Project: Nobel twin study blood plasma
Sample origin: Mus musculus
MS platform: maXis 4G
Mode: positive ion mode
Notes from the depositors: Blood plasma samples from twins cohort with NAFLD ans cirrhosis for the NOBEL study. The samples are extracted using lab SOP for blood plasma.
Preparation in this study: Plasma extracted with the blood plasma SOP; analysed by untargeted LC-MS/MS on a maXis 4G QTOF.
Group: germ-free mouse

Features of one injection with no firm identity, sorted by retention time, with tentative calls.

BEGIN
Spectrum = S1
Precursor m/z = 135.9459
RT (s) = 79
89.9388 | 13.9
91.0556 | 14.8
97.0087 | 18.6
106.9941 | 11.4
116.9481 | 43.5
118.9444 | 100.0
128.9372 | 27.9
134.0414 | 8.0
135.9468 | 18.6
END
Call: Reads as inorganic or metal-containing ion.

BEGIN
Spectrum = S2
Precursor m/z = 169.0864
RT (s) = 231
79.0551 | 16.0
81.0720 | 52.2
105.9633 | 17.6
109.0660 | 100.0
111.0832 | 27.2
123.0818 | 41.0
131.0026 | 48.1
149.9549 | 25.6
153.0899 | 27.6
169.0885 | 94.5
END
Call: Losses from the precursor: CH2O2 to 123.0818, C2H4O2 to 109.0660.

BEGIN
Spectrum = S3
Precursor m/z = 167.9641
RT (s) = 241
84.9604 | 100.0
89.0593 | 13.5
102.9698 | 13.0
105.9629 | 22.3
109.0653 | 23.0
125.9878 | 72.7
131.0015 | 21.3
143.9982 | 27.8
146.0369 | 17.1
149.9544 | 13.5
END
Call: Reads as inorganic or metal-containing ion. This scan alone may not settle the call.

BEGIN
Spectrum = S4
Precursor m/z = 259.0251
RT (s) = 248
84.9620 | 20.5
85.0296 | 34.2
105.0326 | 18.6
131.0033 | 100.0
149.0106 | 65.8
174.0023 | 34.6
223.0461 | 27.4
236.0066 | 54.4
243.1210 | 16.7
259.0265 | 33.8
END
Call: No confident match or formula.

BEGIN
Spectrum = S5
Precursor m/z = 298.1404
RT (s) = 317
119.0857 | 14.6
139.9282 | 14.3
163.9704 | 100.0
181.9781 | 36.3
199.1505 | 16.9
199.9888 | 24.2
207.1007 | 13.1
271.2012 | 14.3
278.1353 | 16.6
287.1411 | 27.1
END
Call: Unassigned.

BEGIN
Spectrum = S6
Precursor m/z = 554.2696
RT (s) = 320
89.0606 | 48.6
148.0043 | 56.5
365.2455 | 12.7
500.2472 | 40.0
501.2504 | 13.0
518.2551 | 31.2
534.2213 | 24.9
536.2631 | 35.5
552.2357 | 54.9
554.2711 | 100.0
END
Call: Not annotated.

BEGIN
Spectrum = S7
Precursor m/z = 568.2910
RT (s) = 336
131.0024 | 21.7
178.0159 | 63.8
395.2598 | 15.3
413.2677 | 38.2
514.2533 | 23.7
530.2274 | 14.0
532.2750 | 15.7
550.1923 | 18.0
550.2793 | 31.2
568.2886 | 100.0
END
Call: Ion formula C27H47NNaO8S+; adduct and structure open.

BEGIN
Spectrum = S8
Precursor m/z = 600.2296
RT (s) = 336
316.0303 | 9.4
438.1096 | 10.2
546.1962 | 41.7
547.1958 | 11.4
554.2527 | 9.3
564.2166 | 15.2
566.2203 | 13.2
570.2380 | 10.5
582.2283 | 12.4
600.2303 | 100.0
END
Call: Losses from the precursor: 3 H2O to 546.1962.
